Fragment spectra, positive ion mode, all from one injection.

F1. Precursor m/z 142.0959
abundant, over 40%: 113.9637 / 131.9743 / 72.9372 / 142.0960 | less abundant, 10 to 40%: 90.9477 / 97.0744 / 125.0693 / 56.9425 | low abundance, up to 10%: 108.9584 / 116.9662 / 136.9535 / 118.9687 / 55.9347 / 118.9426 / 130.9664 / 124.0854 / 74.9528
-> Reads as inorganic or metal-containing ion. (p = 0.80). It comes off at 4.3 min.

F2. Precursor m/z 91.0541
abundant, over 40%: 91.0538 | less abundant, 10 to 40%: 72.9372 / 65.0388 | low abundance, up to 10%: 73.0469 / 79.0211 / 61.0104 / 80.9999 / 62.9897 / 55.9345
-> Best ion formula, uncertain: C7H7+. May be an in-source fragment. It comes off at 4.4 min.

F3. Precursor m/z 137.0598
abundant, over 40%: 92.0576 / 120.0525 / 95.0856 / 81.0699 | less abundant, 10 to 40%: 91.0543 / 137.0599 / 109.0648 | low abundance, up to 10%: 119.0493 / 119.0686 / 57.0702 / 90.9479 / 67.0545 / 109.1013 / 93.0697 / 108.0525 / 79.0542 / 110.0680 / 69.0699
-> The ion is C8H9O2+. It comes off at 4.4 min.

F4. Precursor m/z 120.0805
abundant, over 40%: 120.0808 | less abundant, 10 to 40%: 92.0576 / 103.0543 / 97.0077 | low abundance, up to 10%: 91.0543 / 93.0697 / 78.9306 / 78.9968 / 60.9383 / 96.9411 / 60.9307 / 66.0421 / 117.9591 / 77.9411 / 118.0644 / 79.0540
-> Best ion formula, uncertain: C8H10N+. Another ion of the same compound would help confirm this. It comes off at 4.4 min.

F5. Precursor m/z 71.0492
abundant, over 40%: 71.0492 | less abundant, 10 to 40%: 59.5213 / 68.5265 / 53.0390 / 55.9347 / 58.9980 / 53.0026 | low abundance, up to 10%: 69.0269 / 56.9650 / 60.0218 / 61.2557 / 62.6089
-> The ion is C4H7O+. A better scan would help confirm this. It comes off at 4.4 min.

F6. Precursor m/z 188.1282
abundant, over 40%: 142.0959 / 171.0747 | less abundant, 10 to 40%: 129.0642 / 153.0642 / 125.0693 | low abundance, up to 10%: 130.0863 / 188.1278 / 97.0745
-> The ion is C9H18NO3+. A better scan would help confirm this. Some main peaks are unassigned, so the spectrum may be mixed. It comes off at 4.4 min.

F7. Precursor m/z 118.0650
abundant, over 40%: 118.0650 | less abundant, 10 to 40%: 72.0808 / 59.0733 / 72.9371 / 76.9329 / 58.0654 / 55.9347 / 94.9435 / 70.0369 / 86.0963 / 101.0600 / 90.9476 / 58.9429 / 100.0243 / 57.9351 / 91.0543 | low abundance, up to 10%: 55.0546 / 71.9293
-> The ion is C8H8N+. A better scan would help confirm this. It comes off at 4.4 min.

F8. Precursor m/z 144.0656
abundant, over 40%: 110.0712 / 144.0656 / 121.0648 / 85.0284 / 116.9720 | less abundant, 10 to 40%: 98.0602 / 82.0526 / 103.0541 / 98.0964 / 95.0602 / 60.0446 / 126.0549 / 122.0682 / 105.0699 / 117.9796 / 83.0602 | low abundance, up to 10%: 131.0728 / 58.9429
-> Best ion formula, uncertain: C6H10NO3+. Some main peaks are unassigned, so the spectrum may be mixed. It comes off at 4.5 min.

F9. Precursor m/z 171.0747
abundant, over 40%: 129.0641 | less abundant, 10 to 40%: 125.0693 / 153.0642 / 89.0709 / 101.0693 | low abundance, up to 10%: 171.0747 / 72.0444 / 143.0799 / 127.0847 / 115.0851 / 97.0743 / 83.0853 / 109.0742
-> Losses from the precursor: H2O to 153.0642, C2H2O to 129.0641, CH2O2 to 125.0693. Fragments with one fitting formula: 89.0709 C3H9N2O+, 72.0444 C3H6NO+. It comes off at 4.5 min.

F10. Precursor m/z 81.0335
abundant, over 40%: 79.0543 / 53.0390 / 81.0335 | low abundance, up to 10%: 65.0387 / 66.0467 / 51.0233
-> The ion is C5H5O+. It comes off at 4.5 min.

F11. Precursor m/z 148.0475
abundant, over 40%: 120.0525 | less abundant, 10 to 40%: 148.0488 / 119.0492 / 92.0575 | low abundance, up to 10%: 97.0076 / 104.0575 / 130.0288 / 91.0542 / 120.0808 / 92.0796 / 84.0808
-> The ion is C9H7O2+. The selected precursor is its M+1 isotope peak. It comes off at 4.5 min.

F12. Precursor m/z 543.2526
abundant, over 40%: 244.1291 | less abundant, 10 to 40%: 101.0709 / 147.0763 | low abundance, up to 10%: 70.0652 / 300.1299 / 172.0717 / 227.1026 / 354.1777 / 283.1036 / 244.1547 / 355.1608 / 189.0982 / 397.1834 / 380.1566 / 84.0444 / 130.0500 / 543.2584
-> Fragments with one fitting formula: 147.0763 C5H11N2O3+, 101.0709 C4H9N2O+, 70.0652 C4H8N+. It comes off at 4.5 min.

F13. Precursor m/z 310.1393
abundant, over 40%: 147.0764 [C5H11N2O3+] / 136.0757 [C8H10NO+] | less abundant, 10 to 40%: 130.0499 [C5H8NO3+] / 310.1396 [C14H20N3O5+ (precursor)] / 276.0865 / 293.1130 [C14H17N2O5+ (NH3 lost)] | low abundance, up to 10%: 147.0446 [C9H7O2+] / 181.0970 [C9H13N2O2+] / 84.0444 [C4H6NO+] / 107.0491 / 101.0709
-> [M+H]+ of C14H19N3O5; probably tyrosylglutamine, NC(=O)CCC(NC(=O)C(N)Cc1ccc(O)cc1)C(=O)O or a near isomer. Class: Carboxylic acids and derivatives. (p = 0.77). It comes off at 4.5 min.
Structure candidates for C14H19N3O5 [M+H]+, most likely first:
  77% tyrosylglutamine, NC(=O)CCC(NC(=O)C(N)Cc1ccc(O)cc1)C(=O)O
  23% other

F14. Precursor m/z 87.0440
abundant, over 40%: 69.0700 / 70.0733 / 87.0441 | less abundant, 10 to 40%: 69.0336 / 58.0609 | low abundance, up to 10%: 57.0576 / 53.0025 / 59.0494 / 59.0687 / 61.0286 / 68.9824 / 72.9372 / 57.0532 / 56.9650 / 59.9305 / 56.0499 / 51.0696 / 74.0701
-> C4H7O2+; most likely C4H6O2 as [M+H]+. No structure assigned. It comes off at 4.5 min.

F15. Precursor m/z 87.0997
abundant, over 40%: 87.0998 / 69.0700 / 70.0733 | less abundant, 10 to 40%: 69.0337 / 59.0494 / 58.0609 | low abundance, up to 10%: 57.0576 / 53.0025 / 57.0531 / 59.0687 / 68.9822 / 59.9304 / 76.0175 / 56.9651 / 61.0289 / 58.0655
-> The ion is C5H12N+. The selected precursor is its M+1 isotope peak. It comes off at 4.5 min.

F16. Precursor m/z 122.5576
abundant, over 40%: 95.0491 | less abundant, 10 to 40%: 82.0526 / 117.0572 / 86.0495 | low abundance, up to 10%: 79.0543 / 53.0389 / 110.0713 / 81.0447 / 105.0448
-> No confident match or formula. It comes off at 4.5 min.

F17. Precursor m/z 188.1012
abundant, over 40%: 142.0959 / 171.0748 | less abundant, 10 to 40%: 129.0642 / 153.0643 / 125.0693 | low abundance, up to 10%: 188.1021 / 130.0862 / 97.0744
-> Losses from the precursor: NH3 to 171.0748, H2O + NH3 to 153.0643, CH2O2 to 142.0959. It comes off at 4.5 min.

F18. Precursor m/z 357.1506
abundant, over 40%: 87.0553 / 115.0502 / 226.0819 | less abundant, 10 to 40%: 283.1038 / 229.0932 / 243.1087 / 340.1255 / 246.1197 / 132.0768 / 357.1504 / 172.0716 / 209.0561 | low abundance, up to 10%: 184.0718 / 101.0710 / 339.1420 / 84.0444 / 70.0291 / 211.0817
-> Losses from the precursor: NH3 to 340.1255. Fragments with one fitting formula: 172.0716 C6H10N3O3+, 115.0502 C4H7N2O2+, 101.0710 C4H9N2O+, 87.0553 C3H7N2O+, 84.0444 C4H6NO+, 70.0291 C3H4NO+. Candidate ion formulas, none certain: C13H21N6O6+ (score 0.35, explains 97%). It comes off at 4.5 min.

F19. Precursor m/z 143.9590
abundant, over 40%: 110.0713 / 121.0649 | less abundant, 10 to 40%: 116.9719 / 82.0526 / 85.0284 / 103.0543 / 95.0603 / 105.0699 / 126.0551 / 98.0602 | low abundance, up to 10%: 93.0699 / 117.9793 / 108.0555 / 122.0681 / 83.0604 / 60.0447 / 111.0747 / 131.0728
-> Reads as inorganic or metal-containing ion. A better scan would help confirm this. (p = 0.78). It comes off at 4.5 min.

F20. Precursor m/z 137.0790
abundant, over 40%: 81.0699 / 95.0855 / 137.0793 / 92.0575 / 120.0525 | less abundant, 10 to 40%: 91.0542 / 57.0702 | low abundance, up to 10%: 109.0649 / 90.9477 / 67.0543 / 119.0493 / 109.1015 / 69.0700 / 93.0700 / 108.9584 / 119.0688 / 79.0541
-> Best ion formula, uncertain: C8H10NO+. The selected precursor is its M+1 isotope peak. It comes off at 4.5 min.

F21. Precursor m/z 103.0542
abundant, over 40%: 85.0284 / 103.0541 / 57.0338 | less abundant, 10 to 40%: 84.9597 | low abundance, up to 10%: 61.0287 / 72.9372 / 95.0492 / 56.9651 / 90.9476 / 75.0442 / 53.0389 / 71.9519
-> The ion is C8H7+. A better scan would help confirm this. Some main peaks are unassigned, so the spectrum may be mixed. It comes off at 4.6 min.

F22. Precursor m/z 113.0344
abundant, over 40%: 113.0346 [C4H5N2O2+ (precursor)] | less abundant, 10 to 40%: 70.0288 [C3H4NO+ (HNCO lost)] / 96.0080 [C4H2NO2+ (NH3 lost)] | low abundance, up to 10%: 70.0653 / 95.0128 / 57.0339 [C3H5O+ (CN2O lost)] / 67.0543 / 67.0181 / 71.9403 / 95.0240 [C4H3N2O+ (H2O lost)] / 71.9294 / 72.9372 / 95.0492 / 53.9394 / 69.0336 / 90.9477 / 85.0285 / 82.0527
-> [M+H]+ of C4H4N2O2, probably Uracil, O=c1cc[nH]c(=O)[nH]1. (p = 0.76). It comes off at 4.6 min.
Structure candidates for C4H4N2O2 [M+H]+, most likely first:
  76% Uracil, O=c1cc[nH]c(=O)[nH]1
  24% other

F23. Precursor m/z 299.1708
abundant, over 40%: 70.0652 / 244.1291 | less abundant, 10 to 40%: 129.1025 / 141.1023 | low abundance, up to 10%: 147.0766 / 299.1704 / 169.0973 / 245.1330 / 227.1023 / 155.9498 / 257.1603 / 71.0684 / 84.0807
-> Candidate ion formulas, none certain: C13H23N4O4+ (score 0.80, explains 83%). If right, neutral C13H22N4O4, [M+H]+. Assuming C13H23N4O4+: assigned ions: 244.1291 C10H18N3O4+, 147.0766 C5H11N2O3+, 141.1023 C7H13N2O+, 129.1025 C6H13N2O+, 70.0652 C4H8N+. It comes off at 4.6 min.

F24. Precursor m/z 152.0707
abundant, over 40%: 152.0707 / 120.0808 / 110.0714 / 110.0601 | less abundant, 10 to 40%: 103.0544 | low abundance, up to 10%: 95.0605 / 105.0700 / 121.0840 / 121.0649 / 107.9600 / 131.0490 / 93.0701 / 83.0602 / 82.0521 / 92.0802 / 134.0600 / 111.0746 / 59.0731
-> The ion is C8H10NO2+. It comes off at 4.6 min.

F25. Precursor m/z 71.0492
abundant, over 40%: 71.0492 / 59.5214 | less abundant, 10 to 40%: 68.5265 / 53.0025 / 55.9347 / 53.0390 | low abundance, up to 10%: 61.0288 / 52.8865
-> Best ion formula, uncertain: C4H7O+. It comes off at 4.6 min.

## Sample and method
Sample origin: Homo sapiens
Material: saliva
Method: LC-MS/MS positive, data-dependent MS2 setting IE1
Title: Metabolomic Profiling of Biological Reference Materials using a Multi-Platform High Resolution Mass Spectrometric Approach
Tags: Metabolomics, Biofluid
Accession: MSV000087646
